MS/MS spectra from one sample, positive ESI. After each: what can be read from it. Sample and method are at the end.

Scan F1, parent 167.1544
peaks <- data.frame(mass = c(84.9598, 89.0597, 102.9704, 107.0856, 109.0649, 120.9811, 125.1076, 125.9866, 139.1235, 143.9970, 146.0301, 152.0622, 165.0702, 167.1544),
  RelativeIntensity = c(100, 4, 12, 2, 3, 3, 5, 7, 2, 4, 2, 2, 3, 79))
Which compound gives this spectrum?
Best ion formula, uncertain: C10H19N2+. The call may need more than this one scan. Much of the strong signal is not assigned to this ion. RT = 272 s

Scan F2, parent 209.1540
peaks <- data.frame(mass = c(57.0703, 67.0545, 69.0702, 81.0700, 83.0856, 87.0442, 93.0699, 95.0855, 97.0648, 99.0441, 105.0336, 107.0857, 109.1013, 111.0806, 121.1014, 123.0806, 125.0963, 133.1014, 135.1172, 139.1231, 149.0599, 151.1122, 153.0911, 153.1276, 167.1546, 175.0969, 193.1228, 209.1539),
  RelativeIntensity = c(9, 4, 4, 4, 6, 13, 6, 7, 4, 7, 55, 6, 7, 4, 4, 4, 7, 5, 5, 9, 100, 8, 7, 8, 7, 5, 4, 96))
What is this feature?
Ion C13H21O2+, likely [M+H]+ of C13H20O2; structure open. RT = 285 s

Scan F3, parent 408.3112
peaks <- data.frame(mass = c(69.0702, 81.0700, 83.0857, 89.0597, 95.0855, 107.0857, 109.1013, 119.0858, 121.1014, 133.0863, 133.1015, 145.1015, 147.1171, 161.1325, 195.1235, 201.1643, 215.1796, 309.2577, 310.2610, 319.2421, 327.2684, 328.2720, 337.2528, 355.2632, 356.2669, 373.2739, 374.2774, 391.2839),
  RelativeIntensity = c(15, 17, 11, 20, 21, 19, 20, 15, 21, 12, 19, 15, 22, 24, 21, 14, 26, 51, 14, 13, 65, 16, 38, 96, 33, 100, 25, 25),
  ann = c("C5H9+", "C6H9+", "C6H11+", NA, "C7H11+", "C8H11+", "C8H13+", "C9H11+", "C9H13+", NA, "C10H13+", "C11H13+", "C11H15+", "C12H17+", NA, "C15H21+", "C16H23+", "C23H33+", NA, "C24H31+", "C23H35O+", NA, "C24H33O+", "C24H35O2+", NA, "C24H37O3+", NA, "C24H39O4+"))
Which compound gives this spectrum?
[M+NH4]+ of C24H38O4; best candidate, uncertain: 12-Ketolithocholic acid, CC(CCC(=O)O)C1CCC2C3CCC4CC(O)CCC4(C)C3CC(=O)C12C. Class: Steroids and steroid derivatives. RT = 271 s.
Chance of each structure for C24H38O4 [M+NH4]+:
0.55 12-Ketolithocholic acid, CC(CCC(=O)O)C1CCC2C3CCC4CC(O)CCC4(C)C3CC(=O)C12C
0.07 7beta-Hydroxy-12-oxo-5beta-cholan-24-oic Acid, CC(CCC(=O)O)C1CCC2C3C(O)CC4CCCCC4(C)C3CC(=O)C12C
0.06 3a,7k-chenodeoxy-cholic-acid, CC(CCC(=O)O)C1CCC2C3C(=O)CC4CC(O)CCC4(C)C3CCC12C
0.32 not listed

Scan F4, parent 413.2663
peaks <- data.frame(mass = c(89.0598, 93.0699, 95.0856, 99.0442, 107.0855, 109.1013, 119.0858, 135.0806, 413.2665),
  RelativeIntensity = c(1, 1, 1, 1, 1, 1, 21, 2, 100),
  ann = c(NA, NA, "C7H11+", NA, "C8H11+", NA, "C9H11+", "C9H11O+", "precursor"))
Identity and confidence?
Tentatively 7alpha-hydroxy-3-oxo-5beta-cholan-24-oate, CC(CCC(=O)O)C1CCC2C3C(O)CC4CC(=O)CCC4(C)C3CCC12C or a related isomer (C24H38O4, [M+Na]+). RT = 281 s.
Chance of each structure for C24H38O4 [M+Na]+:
0.26 7alpha-hydroxy-3-oxo-5beta-cholan-24-oate, CC(CCC(=O)O)C1CCC2C3C(O)CC4CC(=O)CCC4(C)C3CCC12C
0.17 CC(CCC(=O)O)C1CCC2C3CC(=O)C4CC(O)CCC4(C)C3CCC12C
0.13 Apocholic acid, CC(CCC(=O)O)C1CCC2=C3CCC4CC(O)CCC4(C)C3CC(O)C21C
0.07 3beta-Hydroxy-11-oxo-5beta-cholan-24-oic Acid, CC(CCC(=O)O)C1CCC2C3CCC4CC(O)CCC4(C)C3C(=O)CC12C
0.37 not listed

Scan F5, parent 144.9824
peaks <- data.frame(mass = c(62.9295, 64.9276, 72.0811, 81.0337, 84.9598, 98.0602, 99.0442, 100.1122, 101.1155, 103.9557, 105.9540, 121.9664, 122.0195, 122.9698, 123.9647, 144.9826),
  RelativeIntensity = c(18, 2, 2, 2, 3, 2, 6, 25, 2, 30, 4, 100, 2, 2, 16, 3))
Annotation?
Likely inorganic or metal-containing ion. A better scan would help confirm this. RT = 282 s

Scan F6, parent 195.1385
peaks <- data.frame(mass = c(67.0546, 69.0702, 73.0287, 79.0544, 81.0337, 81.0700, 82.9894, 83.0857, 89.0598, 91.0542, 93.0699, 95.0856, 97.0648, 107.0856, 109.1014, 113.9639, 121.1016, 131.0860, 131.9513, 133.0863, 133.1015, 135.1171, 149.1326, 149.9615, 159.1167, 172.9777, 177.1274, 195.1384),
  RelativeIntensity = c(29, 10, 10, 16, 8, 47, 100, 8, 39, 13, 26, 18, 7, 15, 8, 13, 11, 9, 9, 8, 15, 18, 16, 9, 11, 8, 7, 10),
  ann = c("C5H7+", "C5H9+", "C3H5O2+", "C6H7+", "C5H5O+", "C6H9+", NA, "C6H11+", NA, "C7H7+", "C7H9+", "C7H11+", "C6H9O+", "C8H11+", "C8H13+", NA, "C9H13+", "C10H11+", NA, NA, "C10H13+", "C10H15+", "C11H17+", NA, "C12H15+", NA, "C12H17O+", "precursor"))
Identity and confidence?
Composition C12H19O2+; not identified further. RT = 254 s

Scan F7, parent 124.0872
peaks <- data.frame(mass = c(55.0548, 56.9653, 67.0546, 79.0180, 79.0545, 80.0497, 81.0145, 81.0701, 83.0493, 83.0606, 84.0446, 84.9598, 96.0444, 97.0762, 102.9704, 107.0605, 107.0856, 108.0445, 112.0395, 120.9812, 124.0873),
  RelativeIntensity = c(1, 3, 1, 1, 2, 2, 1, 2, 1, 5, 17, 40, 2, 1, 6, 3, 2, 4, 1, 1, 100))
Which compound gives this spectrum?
Best ion formula, uncertain: C6H10N3+. The call may need more than this one scan. RT = 268 s

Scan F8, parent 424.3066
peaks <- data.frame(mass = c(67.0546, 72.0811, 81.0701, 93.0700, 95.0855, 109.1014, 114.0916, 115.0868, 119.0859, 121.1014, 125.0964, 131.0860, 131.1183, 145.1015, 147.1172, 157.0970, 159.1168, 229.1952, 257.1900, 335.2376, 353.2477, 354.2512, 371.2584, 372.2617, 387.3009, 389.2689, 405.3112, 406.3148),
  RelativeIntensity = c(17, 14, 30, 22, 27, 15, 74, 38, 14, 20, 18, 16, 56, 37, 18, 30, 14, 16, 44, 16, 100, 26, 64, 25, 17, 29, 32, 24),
  ann = c("C5H7+", NA, "C6H9+", "C7H9+", "C7H11+", "C8H13+", NA, NA, "C9H11+", "C9H13+", "C8H13O+", "C10H11+", NA, "C11H13+", "C11H15+", NA, "C12H15+", "C17H25+", NA, "C24H31O+", "C24H33O2+", NA, "C24H35O3+", NA, NA, "C24H37O4+", NA, NA))
What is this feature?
Composition C24H42NO5+; not identified further. A better scan would help confirm this. RT = 250 s

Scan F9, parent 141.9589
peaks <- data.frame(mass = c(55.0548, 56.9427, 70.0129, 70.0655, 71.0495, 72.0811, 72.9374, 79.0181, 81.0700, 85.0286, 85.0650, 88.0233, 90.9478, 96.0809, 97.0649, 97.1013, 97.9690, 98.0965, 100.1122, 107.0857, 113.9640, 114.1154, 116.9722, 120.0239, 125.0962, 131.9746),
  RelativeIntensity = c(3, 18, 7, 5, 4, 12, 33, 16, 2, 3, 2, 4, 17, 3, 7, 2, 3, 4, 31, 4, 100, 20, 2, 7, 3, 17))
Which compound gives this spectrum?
Likely iron adduct ion: FeC3H4NO2+. RT = 278 s

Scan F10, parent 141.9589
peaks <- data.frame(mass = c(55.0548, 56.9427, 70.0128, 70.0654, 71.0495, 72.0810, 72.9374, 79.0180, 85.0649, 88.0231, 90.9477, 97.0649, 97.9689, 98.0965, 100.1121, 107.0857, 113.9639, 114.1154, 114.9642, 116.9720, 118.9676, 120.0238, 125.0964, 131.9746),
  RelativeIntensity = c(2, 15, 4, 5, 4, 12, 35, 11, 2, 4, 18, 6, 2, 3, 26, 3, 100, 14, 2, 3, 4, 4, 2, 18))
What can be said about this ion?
Likely inorganic or metal-containing ion. RT = 289 s

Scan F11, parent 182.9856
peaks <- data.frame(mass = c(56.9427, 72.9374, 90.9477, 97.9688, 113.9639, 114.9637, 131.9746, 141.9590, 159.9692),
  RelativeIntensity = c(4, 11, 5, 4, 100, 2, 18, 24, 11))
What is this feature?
Likely inorganic or metal-containing ion. RT = 257 s

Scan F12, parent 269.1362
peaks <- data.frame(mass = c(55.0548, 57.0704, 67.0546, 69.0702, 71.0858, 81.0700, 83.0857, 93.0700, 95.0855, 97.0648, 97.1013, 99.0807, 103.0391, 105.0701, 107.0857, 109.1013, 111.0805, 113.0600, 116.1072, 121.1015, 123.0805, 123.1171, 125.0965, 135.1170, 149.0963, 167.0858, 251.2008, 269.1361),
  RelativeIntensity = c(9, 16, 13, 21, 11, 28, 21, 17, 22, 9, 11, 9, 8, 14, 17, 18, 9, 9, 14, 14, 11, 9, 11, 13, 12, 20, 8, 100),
  ann = c("C4H7+", "C4H9+", "C5H7+", "C5H9+", "C5H11+", "C6H9+", "C6H11+", "C7H9+", "C7H11+", "C6H9O+", "C7H13+", "C6H11O+", "C4H7O3+", "C8H9+", "C8H11+", "C8H13+", "C7H11O+", "C6H9O2+", NA, "C9H13+", "C8H11O+", "C9H15+", "C8H13O+", "C10H15+", "C10H13O+", NA, NA, "precursor"))
Which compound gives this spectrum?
Best ion formula, uncertain: C12H22NaO5+. The call may need more than this one scan. RT = 279 s

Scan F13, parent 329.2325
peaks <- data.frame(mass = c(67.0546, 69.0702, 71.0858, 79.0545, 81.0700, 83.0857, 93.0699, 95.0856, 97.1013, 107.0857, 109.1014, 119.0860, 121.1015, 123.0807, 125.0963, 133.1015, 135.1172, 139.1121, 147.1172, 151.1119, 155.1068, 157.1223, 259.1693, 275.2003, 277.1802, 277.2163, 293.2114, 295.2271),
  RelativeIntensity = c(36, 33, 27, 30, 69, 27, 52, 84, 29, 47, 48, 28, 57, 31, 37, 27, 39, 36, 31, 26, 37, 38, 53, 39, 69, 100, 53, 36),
  ann = c("C5H7+", "C5H9+", "C5H11+", "C6H7+", "C6H9+", "C6H11+", "C7H9+", "C7H11+", "C7H13+", "C8H11+", "C8H13+", "C9H11+", "C9H13+", "C8H11O+", "C8H13O+", "C10H13+", "C10H15+", "C9H15O+", "C11H15+", "C10H15O+", "C9H15O2+", "C9H17O2+", "C17H23O2+", "C18H27O2+", "C17H25O3+", NA, "C18H29O3+", NA))
What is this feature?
Ion C18H33O5+, likely [M+H]+ of C18H32O5; structure open. RT = 251 s

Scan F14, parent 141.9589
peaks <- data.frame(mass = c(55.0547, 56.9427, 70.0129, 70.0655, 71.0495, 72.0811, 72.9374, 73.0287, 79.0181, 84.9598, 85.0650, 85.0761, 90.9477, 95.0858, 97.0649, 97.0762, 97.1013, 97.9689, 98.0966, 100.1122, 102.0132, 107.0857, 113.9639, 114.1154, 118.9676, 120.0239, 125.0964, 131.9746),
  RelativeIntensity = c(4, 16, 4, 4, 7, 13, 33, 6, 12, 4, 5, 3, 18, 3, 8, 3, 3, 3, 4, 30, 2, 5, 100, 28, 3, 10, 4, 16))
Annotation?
Likely iron adduct ion: FeC3H4NO2+. RT = 256 s

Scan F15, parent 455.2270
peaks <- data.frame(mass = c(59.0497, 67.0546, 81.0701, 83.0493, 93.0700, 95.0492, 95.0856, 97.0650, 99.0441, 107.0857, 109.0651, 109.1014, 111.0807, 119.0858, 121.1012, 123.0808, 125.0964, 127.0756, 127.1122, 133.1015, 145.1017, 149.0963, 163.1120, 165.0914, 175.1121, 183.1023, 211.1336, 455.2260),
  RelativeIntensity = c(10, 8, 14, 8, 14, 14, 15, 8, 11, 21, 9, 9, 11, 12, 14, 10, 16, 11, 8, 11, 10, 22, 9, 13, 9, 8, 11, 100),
  ann = c("C3H7O+", "C5H7+", "C6H9+", "C5H7O+", "C7H9+", "C6H7O+", "C7H11+", "C6H9O+", "C5H7O2+", "C8H11+", "C7H9O+", "C8H13+", "C7H11O+", "C9H11+", "C9H13+", "C8H11O+", "C8H13O+", "C7H11O2+", "C8H15O+", "C10H13+", "C11H13+", "C10H13O+", "C11H15O+", "C10H13O2+", "C12H15O+", "C10H15O3+", "C12H19O3+", "precursor"))
Which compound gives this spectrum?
Best ion formula, uncertain: C21H36NaO9+. A better scan would help confirm this. RT = 251 s

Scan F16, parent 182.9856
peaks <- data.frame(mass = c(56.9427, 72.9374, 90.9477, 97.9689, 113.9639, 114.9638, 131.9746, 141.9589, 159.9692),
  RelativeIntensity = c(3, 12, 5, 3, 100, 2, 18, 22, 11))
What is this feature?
Likely inorganic or metal-containing ion. RT = 274 s

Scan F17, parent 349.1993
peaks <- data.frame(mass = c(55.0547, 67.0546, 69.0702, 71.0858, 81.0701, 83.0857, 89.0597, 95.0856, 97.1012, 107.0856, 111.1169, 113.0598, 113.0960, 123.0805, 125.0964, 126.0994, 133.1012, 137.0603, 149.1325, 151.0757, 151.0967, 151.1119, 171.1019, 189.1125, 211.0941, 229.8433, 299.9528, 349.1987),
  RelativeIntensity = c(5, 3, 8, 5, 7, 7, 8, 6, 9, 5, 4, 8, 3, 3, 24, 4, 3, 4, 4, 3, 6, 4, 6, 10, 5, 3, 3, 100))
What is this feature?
Small ions: 171.1019 C9H15O3+, 151.1119 C10H15O+, 151.0967 C6H15O4+, 151.0757 C9H11O2+, 149.1325 C11H17+, 137.0603 C8H9O2+, 133.1012 C10H13+, 125.0964 C8H13O+, 123.0805 C8H11O+, 113.0960 C7H13O+, 113.0598 C6H9O2+, 111.1169 C8H15+, 107.0856 C8H11+, 97.1012 C7H13+, 95.0856 C7H11+, 89.0597 C4H9O2+, 83.0857 C6H11+, 81.0701 C6H9+, 71.0858 C5H11+, 69.0702 C5H9+, 67.0546 C5H7+, 55.0547 C4H7+. Often a marker: 89.0597 (polyethylene glycol unit); isomers are possible. RT = 281 s

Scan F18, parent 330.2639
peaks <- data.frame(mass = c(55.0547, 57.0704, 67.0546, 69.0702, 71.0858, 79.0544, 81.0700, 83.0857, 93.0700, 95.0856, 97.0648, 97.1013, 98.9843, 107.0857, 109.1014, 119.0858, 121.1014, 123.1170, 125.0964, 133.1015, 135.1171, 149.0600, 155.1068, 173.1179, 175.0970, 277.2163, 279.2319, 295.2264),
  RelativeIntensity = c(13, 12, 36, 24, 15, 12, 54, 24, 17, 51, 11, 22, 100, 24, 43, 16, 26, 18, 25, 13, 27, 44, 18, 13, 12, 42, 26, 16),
  ann = c("C4H7+", "C4H9+", "C5H7+", "C5H9+", "C5H11+", "C6H7+", "C6H9+", "C6H11+", "C7H9+", "C7H11+", "C6H9O+", "C7H13+", NA, "C8H11+", "C8H13+", "C9H11+", "C9H13+", "C9H15+", "C8H13O+", "C10H13+", "C10H15+", "C9H9O2+", "C9H15O2+", "C9H17O3+", "C8H15O4+", "C18H29O2+", NA, "C18H31O3+"))
Annotation?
Ion C18H36NO4+, likely [M+NH4]+ of C18H32O4; structure open. RT = 283 s

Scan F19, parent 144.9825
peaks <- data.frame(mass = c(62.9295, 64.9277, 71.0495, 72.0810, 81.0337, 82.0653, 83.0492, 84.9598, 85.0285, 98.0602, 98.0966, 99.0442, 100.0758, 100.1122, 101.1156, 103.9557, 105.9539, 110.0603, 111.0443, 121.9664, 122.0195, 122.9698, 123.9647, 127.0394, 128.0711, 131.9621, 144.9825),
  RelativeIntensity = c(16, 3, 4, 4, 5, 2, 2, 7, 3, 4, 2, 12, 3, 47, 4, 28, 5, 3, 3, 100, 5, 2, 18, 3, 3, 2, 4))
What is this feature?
Likely inorganic or metal-containing ion. A better scan would help confirm this. RT = 264 s

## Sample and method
Source: Homo sapiens
MS platform: Q Exactive
Study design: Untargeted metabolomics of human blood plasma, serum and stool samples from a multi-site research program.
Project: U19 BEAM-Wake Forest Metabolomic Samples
